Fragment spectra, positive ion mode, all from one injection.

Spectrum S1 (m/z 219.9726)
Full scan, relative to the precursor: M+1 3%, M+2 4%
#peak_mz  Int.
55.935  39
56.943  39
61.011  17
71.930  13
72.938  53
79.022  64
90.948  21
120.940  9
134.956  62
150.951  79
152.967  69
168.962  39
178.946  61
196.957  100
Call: Reads as inorganic or metal-containing ion. RT 41 s. Energy setting: 57.

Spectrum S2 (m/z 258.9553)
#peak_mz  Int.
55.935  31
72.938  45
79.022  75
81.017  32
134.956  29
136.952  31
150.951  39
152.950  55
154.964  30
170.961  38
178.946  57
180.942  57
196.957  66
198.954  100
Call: Reads as inorganic or metal-containing ion. RT 36 s. Energy setting: 57.

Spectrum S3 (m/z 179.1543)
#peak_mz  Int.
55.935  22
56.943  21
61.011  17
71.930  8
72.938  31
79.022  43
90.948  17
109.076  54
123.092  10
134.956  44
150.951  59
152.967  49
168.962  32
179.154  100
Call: Best ion formula, uncertain: C11H19N2+. Some main peaks are unassigned, so the spectrum may be mixed. The spectrum may be mixed. RT 43 s. Energy setting: 57.

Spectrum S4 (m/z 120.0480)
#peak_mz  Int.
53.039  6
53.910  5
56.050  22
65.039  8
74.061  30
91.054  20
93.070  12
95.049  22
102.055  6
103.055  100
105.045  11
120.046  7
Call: Best ion formula, uncertain: C4H10NOS+. Another ion of the same compound would help confirm this. RT 43 s. Energy setting: 57.

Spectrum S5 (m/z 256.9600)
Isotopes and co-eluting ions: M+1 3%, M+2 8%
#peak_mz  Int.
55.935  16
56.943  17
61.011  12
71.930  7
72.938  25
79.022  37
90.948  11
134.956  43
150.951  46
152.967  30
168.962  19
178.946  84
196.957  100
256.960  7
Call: Reads as inorganic or metal-containing ion. RT 38 s. Energy setting: 57.

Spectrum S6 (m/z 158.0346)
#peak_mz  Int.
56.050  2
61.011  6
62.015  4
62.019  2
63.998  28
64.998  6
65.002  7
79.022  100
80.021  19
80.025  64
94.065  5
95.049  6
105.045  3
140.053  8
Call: Low-mass fragments fit 95.049 C6H7O+, 80.025 C3H2N3+. The spectrum may be mixed. RT 35 s. Energy setting: 57.

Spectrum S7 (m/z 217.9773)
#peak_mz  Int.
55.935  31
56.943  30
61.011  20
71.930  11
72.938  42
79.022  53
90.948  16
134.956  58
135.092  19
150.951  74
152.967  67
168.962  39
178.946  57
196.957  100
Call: Reads as inorganic or metal-containing ion. RT 33 s. Energy setting: 57.

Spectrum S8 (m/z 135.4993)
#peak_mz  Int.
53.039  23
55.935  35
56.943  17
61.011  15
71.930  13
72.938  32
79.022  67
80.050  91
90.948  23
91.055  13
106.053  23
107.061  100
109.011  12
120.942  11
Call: Unknown. RT 35 s. Energy setting: 57.

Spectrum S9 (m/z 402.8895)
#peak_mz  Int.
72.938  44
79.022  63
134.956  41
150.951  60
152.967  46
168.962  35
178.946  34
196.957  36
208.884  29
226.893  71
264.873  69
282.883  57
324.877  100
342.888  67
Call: Reads as inorganic or metal-containing ion. RT 36 s. Energy setting: 57.

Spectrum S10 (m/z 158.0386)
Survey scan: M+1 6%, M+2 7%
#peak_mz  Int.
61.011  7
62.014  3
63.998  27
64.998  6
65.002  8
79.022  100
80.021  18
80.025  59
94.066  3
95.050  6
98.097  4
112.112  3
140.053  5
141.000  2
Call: Ion formula C4H13O2S2+; adduct and structure open. What was isolated is the M+1 isotope of that ion. RT 39 s. Energy setting: 57.

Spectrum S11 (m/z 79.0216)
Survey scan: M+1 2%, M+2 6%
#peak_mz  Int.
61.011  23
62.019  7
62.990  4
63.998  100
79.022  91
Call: [M+H]+ of C2H6OS: Dimethyl sulfoxide, C[S+](C)[O-]. RT 36 s. Energy setting: 57.
Structure candidates for C2H6OS [M+H]+, most likely first: Dimethyl sulfoxide, C[S+](C)[O-]: 90% | none of these: 10%
Peak assignments: 79.022 = C2H7OS+ precursor | 62.990 = CH3OS+ | 61.011 = C2H5S+

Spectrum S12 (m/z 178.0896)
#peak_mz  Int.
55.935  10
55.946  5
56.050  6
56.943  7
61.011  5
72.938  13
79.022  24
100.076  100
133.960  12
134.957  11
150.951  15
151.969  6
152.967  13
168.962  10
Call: C7H16NO2S+; most likely C7H15NO2S as [M+H]+. No structure assigned. A better scan would help confirm this. RT 35 s. Energy setting: 57.
Peak assignments: 100.076 = C5H10NO+ | 79.022 = C2H7OS+ | 61.011 = C2H5S+ | 56.050 = C3H6N+

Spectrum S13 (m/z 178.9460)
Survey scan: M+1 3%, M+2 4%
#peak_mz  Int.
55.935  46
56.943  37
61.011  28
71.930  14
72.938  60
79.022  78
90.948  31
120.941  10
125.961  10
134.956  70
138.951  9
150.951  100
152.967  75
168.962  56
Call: Reads as inorganic or metal-containing ion. RT 33 s. Energy setting: 57.

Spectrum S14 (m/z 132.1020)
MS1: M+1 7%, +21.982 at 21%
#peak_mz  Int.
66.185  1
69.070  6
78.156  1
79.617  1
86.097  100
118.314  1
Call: Tentatively Isoleucine, CCC(C)C(N)C(=O)O or a related isomer (C6H13NO2, [M+H]+). Likely class: Carboxylic acids and derivatives. RT 40 s. Energy setting: 57.
Structure candidates for C6H13NO2 [M+H]+, most likely first: Isoleucine, CCC(C)C(N)C(=O)O: 53% | Leucine, CC(C)CC(N)C(=O)O: 9% | Norleucine, CCCCC(N)C(=O)O: 3% | none of these: 35%
Peak assignments: 86.097 = C5H12N+ | 69.070 = C5H9+

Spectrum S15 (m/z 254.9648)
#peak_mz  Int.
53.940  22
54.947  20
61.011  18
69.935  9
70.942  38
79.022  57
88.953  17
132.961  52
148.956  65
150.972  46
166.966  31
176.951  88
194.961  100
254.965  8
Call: Reads as inorganic or metal-containing ion. RT 35 s. Energy setting: 57.

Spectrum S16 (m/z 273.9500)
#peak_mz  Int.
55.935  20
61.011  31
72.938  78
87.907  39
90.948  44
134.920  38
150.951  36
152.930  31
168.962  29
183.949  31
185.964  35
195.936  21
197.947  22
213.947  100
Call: Reads as inorganic or metal-containing ion. RT 39 s. Energy setting: 57.

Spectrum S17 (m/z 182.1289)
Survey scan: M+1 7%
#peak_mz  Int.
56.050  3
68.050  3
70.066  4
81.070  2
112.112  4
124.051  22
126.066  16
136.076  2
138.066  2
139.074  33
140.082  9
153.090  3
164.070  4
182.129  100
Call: C9H16N3O+; most likely C9H15N3O as [M+H]+. No structure assigned. RT 41 s. Energy setting: 57.
Peak assignments: 182.129 = C9H16N3O+ precursor | 140.082 = C6H10N3O+ | 139.074 = C6H9N3O+• | 138.066 = C6H8N3O+ | 136.076 = C8H10NO+ | 126.066 = C5H8N3O+ | 124.051 = C5H6N3O+ | 112.112 = C7H14N+ | 81.070 = C6H9+ | 70.066 = C4H8N+ | 68.050 = C4H6N+ | 56.050 = C3H6N+

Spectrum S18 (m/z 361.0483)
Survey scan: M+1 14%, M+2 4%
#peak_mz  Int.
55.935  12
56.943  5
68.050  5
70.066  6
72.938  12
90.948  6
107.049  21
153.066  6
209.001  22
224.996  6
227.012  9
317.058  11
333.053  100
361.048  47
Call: Reads as iron adduct ion (FeC15H17N2O5+). RT 33 s. Energy setting: 57.

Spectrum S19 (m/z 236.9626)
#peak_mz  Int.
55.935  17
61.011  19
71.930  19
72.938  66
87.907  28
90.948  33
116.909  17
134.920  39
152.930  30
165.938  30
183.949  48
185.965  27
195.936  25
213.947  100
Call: Reads as inorganic or metal-containing ion. RT 41 s. Energy setting: 57.

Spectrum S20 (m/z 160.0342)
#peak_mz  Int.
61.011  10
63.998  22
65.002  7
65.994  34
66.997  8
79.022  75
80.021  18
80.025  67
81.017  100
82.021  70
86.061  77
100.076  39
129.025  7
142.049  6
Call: No annotation. RT 37 s. Energy setting: 57.

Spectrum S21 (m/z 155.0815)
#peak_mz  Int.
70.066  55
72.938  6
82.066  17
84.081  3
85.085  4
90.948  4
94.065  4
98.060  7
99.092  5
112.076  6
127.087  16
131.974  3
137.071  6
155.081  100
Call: [M+H]+ of C7H10N2O2; probably Cyclo-prolylglycine, O=C1NCC(=O)N2CCCC12 or a near isomer. RT 42 s. Energy setting: 57.
Structure candidates for C7H10N2O2 [M+H]+, most likely first: Cyclo-prolylglycine, O=C1NCC(=O)N2CCCC12: 79% | none of these: 21%
Peak assignments: 155.081 = C7H11N2O2+ precursor | 137.071 = C7H9N2O+ | 127.087 = C6H11N2O+ | 112.076 = C6H10NO+ | 99.092 = C5H11N2+ | 98.060 = C5H8NO+ | 94.065 = C6H8N+ | 84.081 = C5H10N+ | 82.066 = C5H8N+ | 70.066 = C4H8N+

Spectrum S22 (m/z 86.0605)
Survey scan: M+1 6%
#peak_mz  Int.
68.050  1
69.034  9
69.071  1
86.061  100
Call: Tentatively 2-Pyrrolidinone, OC1=NCCC1 or a related isomer (C4H7NO, [M+H]+). RT 32 s. Energy setting: 57.
Structure candidates, most likely first: 2-Pyrrolidinone, OC1=NCCC1 as [M+H]+: 44% | gamma-Aminobutyric acid, NCCCC(=O)O as [M+H-H2O]+: 5% | none of these: 51%
Peak assignments: 86.061 = C4H8NO+ precursor | 69.034 = C4H5O+ | 68.050 = C4H6N+

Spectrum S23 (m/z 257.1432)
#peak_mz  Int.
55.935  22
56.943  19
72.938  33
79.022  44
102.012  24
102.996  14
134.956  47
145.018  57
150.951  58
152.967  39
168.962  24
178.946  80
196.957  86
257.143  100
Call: Ion formula C11H21N4OS+; adduct and structure open. A better scan would help confirm this. Some main peaks are unassigned, so the spectrum may be mixed. The spectrum may be mixed. RT 33 s. Energy setting: 57.

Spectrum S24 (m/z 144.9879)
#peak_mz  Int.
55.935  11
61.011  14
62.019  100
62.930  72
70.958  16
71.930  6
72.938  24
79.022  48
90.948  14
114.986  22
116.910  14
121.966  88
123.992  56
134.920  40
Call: Reads as inorganic or metal-containing ion. RT 34 s. Energy setting: 57.

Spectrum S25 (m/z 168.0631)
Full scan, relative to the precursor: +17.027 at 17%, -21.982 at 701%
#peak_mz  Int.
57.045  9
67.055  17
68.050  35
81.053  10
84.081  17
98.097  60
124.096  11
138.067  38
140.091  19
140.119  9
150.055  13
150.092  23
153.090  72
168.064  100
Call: Low-mass fragments fit 138.067 C6H8N3O+, 84.081 C5H10N+, 68.050 C4H6N+, 67.055 C5H7+. Commonly read as 84.081 (lysine or pipecolate immonium), though other structures fit. RT 43 s. Energy setting: 57.

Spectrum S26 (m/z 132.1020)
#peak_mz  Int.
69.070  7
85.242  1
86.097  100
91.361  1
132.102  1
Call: Tentatively Isoleucine, CCC(C)C(N)C(=O)O or a related isomer (C6H13NO2, [M+H]+). Likely class: Carboxylic acids and derivatives. RT 35 s. Energy setting: 57.
Structure candidates for C6H13NO2 [M+H]+, most likely first: Isoleucine, CCC(C)C(N)C(=O)O: 53% | Leucine, CC(C)CC(N)C(=O)O: 9% | Norleucine, CCCCC(N)C(=O)O: 3% | none of these: 35%
Peak assignments: 132.102 = C6H14NO2+ precursor | 86.097 = C5H12N+ | 69.070 = C5H9+

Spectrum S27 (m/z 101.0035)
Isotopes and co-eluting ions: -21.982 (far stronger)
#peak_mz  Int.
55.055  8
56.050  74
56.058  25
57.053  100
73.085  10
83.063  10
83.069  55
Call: Ion formula C2H6NaOS+; adduct and structure open. Another ion of the same compound would help confirm this. RT 36 s. Energy setting: 57.

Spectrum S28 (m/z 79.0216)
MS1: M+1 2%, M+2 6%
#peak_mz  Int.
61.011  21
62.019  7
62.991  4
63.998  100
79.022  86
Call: [M+H]+ of C2H6OS: Dimethyl sulfoxide, C[S+](C)[O-]. RT 41 s. Energy setting: 57.
Structure candidates for C2H6OS [M+H]+, most likely first: Dimethyl sulfoxide, C[S+](C)[O-]: 90% | none of these: 10%
Peak assignments: 79.022 = C2H7OS+ precursor | 61.011 = C2H5S+

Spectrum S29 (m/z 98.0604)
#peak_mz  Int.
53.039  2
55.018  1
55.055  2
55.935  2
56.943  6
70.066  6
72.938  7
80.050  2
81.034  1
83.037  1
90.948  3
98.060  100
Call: Ion formula C5H8NO+; adduct and structure open. RT 45 s. Energy setting: 57.

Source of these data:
Instrument: Thermo Q Exactive HF hybrid Orbitrap
Sample: treatment: vehicle (DMSO); run type: medium control; material: bacterial growth medium; dose: 20 µM; medium: Brain Heart Infusion; chromatography: HILIC; ACQUITY UPLC BEH Amide (150 x 2.1mm,1.7um)
Study: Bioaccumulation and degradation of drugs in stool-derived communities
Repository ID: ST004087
